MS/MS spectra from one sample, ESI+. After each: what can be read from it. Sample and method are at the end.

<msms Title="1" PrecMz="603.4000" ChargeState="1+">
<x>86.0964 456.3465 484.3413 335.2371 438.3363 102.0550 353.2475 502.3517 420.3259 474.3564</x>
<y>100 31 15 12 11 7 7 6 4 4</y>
<annotation>"C5H12N+" "C29H46NO3+ (loss of C5H9NO4)" "C30H46NO4+ (loss of C4H9NO3)" "C24H31O+" "C29H44NO2+ (loss of C5H11NO5)" "C4H8NO2+" "C24H33O2+" "C30H48NO5+ (loss of C4H7NO2)" "C29H42NO+ (loss of C5H13NO6)" "C29H48NO4+ (loss of C5H7NO3)"</annotation>
</msms>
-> Ion formula probably C34H55N2O7+. Estimated probability 0.53. RT 200 s.

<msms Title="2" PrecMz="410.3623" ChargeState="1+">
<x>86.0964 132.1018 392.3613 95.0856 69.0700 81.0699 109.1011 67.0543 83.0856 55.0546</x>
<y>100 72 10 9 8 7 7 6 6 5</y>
<annotation>"C5H12N+" "C6H14NO2+" "" "C7H11+" "C5H9+" "C6H9+" "C8H13+" "C5H7+" "C6H11+" "C4H7+"</annotation>
</msms>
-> Tentatively the lipid FA 19:1 amide of leucine (C25H47NO3, [M+H]+). Estimated probability 0.51. RT 538 s.

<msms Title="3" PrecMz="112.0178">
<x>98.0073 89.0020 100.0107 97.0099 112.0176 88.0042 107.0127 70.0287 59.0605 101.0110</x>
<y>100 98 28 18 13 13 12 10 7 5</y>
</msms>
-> Not annotated. RT 698 s.

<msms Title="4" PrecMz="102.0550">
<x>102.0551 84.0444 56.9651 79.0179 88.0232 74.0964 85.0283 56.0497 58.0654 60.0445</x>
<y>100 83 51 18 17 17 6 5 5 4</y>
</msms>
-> Ion C4H8NO2+, likely [M+H]+ of C4H7NO2; structure open. RT 333 s.

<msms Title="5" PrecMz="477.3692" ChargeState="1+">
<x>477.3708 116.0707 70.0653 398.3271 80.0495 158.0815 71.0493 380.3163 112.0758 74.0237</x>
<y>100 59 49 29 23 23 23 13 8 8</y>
<annotation>"C28H49N2O4+ precursor" "C5H10NO2+" "C4H8N+" "C23H44NO4+ (loss of C5H5N)" "C5H6N+" "C7H12NO3+" "C4H7O+" "C23H42NO3+ (loss of C5H7NO)" "C6H10NO+" "C2H4NO2+"</annotation>
</msms>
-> Ion C28H49N2O4+, likely [M]+ of C28H49N2O4; structure open. Estimated probability 0.85. RT 372 s.
Structure candidates for C28H49N2O4 [M]+, most likely first: 0.20 CCCCCCCCCCCCCCCC(O)CC(=O)NC(CCC[n+]1ccccc1)C(=O)O (in silico); 0.80 not listed

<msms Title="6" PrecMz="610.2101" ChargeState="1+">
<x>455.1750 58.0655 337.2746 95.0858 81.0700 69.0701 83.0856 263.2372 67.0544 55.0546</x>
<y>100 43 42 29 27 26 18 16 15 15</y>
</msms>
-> Fragments with one fitting formula: 95.0858 C7H11+, 83.0856 C6H11+, 81.0700 C6H9+, 69.0701 C5H9+, 67.0544 C5H7+, 58.0655 C3H8N+, 55.0546 C4H7+. Candidate ion formulas, none certain: C21H41NO17P+ (score 0.21, explains 100%); C26H37NNaO14+ (score 0.11, explains 100%). RT 392 s.

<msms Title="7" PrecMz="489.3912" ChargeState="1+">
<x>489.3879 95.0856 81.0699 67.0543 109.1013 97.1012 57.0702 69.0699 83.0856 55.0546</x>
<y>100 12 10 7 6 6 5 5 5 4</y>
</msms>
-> Fragments with one fitting formula: 109.1013 C8H13+, 97.1012 C7H13+, 95.0856 C7H11+, 83.0856 C6H11+, 81.0699 C6H9+, 69.0699 C5H9+, 67.0543 C5H7+, 57.0702 C4H9+, 55.0546 C4H7+. Candidate ion formulas, none certain: C26H53N2O6+ (score 0.18, explains 100%). RT 636 s.

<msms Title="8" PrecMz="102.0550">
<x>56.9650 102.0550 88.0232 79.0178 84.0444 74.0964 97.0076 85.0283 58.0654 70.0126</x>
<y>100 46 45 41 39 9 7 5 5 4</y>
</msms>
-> Ion formula probably C4H8NO2+. Some main peaks are unassigned, so the spectrum may be mixed. RT 832 s.

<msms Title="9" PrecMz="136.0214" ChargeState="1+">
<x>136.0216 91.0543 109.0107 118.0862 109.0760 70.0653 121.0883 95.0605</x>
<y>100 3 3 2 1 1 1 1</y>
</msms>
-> Ion formula probably C7H6NS+. RT 654 s.

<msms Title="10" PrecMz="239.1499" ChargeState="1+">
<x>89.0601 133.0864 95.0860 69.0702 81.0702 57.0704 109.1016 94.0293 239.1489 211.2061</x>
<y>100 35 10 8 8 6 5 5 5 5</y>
<annotation>"C4H9O2+ (*CCOCCO)" "C6H13O3+ (*CCOCCOCCO)" "C7H11+ (loss of C3H12O6)" "C5H9+ (loss of C5H14O6)" "C6H9+ (loss of C4H14O6)" "C4H9+ (loss of C6H14O6)" "C8H13+ (loss of C2H10O6)" "" "C10H23O6+ precursor" ""</annotation>
</msms>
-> Likely pentaethylene glycol, OCCOCCOCCOCCOCCO (C10H22O6, [M+H]+). Class: Organooxygen compounds. Estimated probability 0.85. RT 426 s.
Structure candidates for C10H22O6 [M+H]+, most likely first: 0.85 pentaethylene glycol, OCCOCCOCCOCCOCCO; 0.15 not listed

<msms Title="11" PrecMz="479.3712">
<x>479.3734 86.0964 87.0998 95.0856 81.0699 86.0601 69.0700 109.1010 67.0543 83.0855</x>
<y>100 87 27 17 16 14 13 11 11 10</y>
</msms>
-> Fragments with one fitting formula: 109.1010 C8H13+, 95.0856 C7H11+, 86.0964 C5H12N+, 86.0601 C4H8NO+, 83.0855 C6H11+, 81.0699 C6H9+, 69.0700 C5H9+, 67.0543 C5H7+. Possible markers: 86.0964 (leucine or isoleucine immonium). RT 564 s.

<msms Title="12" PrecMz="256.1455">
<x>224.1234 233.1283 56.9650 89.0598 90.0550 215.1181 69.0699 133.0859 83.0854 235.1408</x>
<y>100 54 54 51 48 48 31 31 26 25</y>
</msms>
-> Fragments with one fitting formula: 83.0854 C6H11+, 69.0699 C5H9+. RT 222 s.

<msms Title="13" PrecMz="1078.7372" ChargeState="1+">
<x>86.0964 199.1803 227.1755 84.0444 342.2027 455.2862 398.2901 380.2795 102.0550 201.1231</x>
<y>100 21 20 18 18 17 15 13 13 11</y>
<annotation>"C5H12N+" "C11H23N2O+" "C12H23N2O2+" "C4H6NO+" "" "" "" "" "C4H8NO2+" "C9H17N2O3+"</annotation>
</msms>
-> Tentatively pumilacidin C, CCC(C)C1NC(=O)C(CC(C)C)NC(=O)C(CC(=O)O)NC(=O)C(CC(C)C)NC(=O)C(CC(C)C)NC(=O)C(CC(C)C)NC(=O)C(CCC(=O)O)NC(=O)CC(CCCCCCCCCCCC(C)C)OC1=O or a related isomer (C56H99N7O13, [M+H]+). Class: Peptidomimetics. Estimated probability 0.51. RT 586 s.
Structure candidates for C56H99N7O13 [M+H]+, most likely first: 0.28 pumilacidin C, CCC(C)C1NC(=O)C(CC(C)C)NC(=O)C(CC(=O)O)NC(=O)C(CC(C)C)NC(=O)C(CC(C)C)NC(=O)C(CC(C)C)NC(=O)C(CCC(=O)O)NC(=O)CC(CCCCCCCCCCCC(C)C)OC1=O; 0.72 not listed

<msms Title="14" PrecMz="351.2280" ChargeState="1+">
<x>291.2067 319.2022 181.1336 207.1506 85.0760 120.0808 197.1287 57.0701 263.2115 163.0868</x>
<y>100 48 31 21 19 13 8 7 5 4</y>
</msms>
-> Precursor loses CH4O to 319.2022, C2H4O2 to 291.2067. Candidate ion formulas, none certain: C19H31N2O4+ (score 0.89, explains 87%). Top candidate: [M+H]+ of C19H30N2O4. Assuming C19H31N2O4+: fragment formulas: 319.2022 C18H27N2O3+, 291.2067 C17H27N2O2+, 263.2115 C16H27N2O+, 197.1287 C10H17N2O2+, 181.1336 C10H17N2O+, 163.0868 C9H11N2O+, 120.0808 C8H10N+, 85.0760 C4H9N2+, 57.0701 C4H9+. RT 205 s.

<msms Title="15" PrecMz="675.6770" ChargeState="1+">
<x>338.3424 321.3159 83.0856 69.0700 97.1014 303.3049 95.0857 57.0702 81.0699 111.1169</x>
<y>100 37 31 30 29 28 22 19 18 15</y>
<annotation>"C22H44NO+" "C22H41O+" "C6H11+" "C5H9+" "C7H13+" "C22H39+" "C7H11+" "C4H9+" "C6H9+" "C8H15+"</annotation>
</msms>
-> Ion formula probably C44H87N2O2+. Estimated probability 0.84. RT 575 s.

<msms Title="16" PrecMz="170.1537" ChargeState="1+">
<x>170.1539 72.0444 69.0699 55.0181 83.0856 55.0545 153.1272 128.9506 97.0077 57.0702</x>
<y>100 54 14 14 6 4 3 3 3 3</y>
<annotation>"C10H20NO+ precursor" "C3H6NO+ (loss of C7H14)" "C5H9+ (loss of C5H11NO)" "C3H3O+ (loss of C7H17N)" "C6H11+ (loss of C4H9NO)" "C4H7+ (loss of C6H13NO)" "C10H17O+ (loss of NH3)" "" "" "C4H9+ (loss of C6H11NO)"</annotation>
</msms>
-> Tentatively the lipid FA 10:1 amide (C10H19NO, [M+H]+). Estimated probability 0.67. RT 210 s.

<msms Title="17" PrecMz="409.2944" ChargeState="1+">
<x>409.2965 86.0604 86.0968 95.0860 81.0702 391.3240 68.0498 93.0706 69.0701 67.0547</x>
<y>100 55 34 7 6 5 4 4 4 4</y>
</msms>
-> Fragments with one fitting formula: 95.0860 C7H11+, 93.0706 C7H9+, 86.0968 C5H12N+, 86.0604 C4H8NO+, 81.0702 C6H9+, 69.0701 C5H9+, 68.0498 C4H6N+, 67.0547 C5H7+. Possible markers: 86.0968 (leucine or isoleucine immonium). RT 427 s.

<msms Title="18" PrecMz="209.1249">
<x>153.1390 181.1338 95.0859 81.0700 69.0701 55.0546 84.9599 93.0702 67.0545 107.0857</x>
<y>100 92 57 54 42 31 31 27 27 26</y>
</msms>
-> Fragments with one fitting formula: 153.1390 C9H17N2+, 95.0859 C7H11+, 81.0700 C6H9+, 69.0701 C5H9+, 67.0545 C5H7+, 55.0546 C4H7+. RT 370 s.

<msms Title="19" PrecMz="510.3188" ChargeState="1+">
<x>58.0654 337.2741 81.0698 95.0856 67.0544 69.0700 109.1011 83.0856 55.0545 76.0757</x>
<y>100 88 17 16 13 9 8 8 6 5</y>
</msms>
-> Candidate ion formulas, none certain: C24H49NO8P+ (score 0.85, explains 100%); C26H44N3O7+ (score 0.09, explains 100%). Top candidate: [M+H]+ of C24H48NO8P. Assuming C24H49NO8P+: fragment formulas: 337.2741 C21H37O3+, 109.1011 C8H13+, 95.0856 C7H11+, 83.0856 C6H11+, 81.0698 C6H9+, 76.0757 C3H10NO+, 69.0700 C5H9+, 67.0544 C5H7+, 58.0654 C3H8N+, 55.0545 C4H7+. RT 220 s.

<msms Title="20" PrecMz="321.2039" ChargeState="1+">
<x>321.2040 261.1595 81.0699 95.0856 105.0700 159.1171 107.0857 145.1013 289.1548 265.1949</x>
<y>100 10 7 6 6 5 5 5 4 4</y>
<annotation>"C17H30NaO4+ precursor" "" "C6H9+" "C7H11+" "C8H9+" "C12H15+ (loss of C5H15NaO4)" "C8H11+" "C11H13+ (loss of C6H17NaO4)" "" ""</annotation>
</msms>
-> Ion C17H30NaO4+, likely [M+Na]+ of C17H30O4; structure open. Another ion of the same compound would help confirm this. Estimated probability 0.82. RT 258 s.

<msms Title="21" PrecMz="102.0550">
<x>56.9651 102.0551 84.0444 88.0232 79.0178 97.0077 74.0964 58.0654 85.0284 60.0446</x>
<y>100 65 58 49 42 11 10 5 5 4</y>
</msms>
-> Ion formula probably C4H8NO2+. Some main peaks are unassigned, so the spectrum may be mixed. RT 738 s.

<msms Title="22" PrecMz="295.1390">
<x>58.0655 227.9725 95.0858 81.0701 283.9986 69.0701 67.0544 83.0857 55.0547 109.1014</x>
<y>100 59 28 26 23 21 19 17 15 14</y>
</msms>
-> Fragments with one fitting formula: 95.0858 C7H11+, 83.0857 C6H11+, 81.0701 C6H9+, 69.0701 C5H9+, 67.0544 C5H7+, 58.0655 C3H8N+, 55.0547 C4H7+. RT 390 s.

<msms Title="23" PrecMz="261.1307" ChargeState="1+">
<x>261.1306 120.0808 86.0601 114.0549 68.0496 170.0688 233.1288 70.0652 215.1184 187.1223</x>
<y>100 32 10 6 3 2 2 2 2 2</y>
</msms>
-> Fragments with one fitting formula: 120.0808 C8H10N+, 114.0549 C5H8NO2+, 86.0601 C4H8NO+, 70.0652 C4H8N+, 68.0496 C4H6N+. Possible markers: 120.0808 (phenylalanine immonium). RT 719 s.

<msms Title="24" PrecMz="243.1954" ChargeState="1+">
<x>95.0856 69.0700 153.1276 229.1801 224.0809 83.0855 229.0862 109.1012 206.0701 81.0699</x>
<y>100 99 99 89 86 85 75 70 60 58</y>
<annotation>"C7H11+ (loss of C7H16O3)" "C5H9+ (loss of C9H18O3)" "C10H17O+ (loss of C4H10O2)" "C13H25O3+ (loss of CH2)" "" "C6H11+ (loss of C8H16O3)" "" "C8H13+ (loss of C6H14O3)" "" "C6H9+ (loss of C8H18O3)"</annotation>
</msms>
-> Ion C14H27O3+, likely [M+H]+ of C14H26O3; structure open. This scan alone may not settle the call. Estimated probability 0.91. RT 286 s.

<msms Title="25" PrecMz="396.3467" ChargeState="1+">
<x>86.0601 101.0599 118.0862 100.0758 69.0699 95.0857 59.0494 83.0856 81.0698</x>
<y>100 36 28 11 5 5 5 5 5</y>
<annotation>"C4H8NO+" "C5H9O2+" "C5H12NO2+" "C5H10NO+" "C5H9+" "C7H11+" "C3H7O+" "C6H11+" "C6H9+"</annotation>
</msms>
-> Likely the lipid FA 18:1 amide of aminocaproic acid (C24H45NO3, [M+H]+). Estimated probability 0.77. RT 527 s.

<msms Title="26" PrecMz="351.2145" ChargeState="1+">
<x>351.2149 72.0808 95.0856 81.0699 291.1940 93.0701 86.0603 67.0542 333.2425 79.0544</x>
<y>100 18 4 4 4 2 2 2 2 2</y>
<annotation>"C18H32NaO5+ precursor" "" "C7H11+" "C6H9+" "C16H28NaO3+ (loss of C2H4O2)" "C7H9+" "" "C5H7+" "" "C6H7+"</annotation>
</msms>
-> Ion C18H32NaO5+, likely [M+Na]+ of C18H32O5; structure open. Another ion of the same compound would help confirm this. Estimated probability 0.83. RT 337 s.

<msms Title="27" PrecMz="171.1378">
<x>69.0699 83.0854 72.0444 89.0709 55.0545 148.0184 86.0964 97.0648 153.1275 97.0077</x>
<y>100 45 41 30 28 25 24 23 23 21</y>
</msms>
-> Precursor loses H2O to 153.1275. Fragments with one fitting formula: 153.1275 C10H17O+, 97.0648 C6H9O+, 83.0854 C6H11+, 69.0699 C5H9+, 55.0545 C4H7+. RT 211 s.

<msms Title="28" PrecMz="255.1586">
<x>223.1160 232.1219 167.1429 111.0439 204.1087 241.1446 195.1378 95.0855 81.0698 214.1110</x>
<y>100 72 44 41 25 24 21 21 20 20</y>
<annotation>"" "" "C11H19O+ (loss of C3H4O3)" "C6H7O2+ (loss of C8H16O2)" "" "C13H21O4+ (loss of CH2)" "C12H19O2+ (loss of C2H4O2)" "C7H11+ (loss of C7H12O4)" "C6H9+ (loss of C8H14O4)" ""</annotation>
</msms>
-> Ion formula C14H23O4+; adduct and structure open. Possibly formed in the source. Estimated probability 0.97. RT 234 s.

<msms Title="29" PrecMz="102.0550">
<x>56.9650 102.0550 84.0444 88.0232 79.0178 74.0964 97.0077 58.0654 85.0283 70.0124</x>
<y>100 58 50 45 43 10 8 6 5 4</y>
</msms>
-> Ion formula probably C4H8NO2+. RT 765 s.

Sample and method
Source given for the study: community of bacterial strains
Mass spectrometer: Q Exactive Plus
Run details: extract: ethyl acetate; material: bacterial culture ethyl acetate extract; method: Q Exactive Plus, C18, positive mode; setting: sponge inner cup; medium: marine broth
Title: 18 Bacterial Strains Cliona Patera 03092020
Tags: bacteria, marine, cliona patera
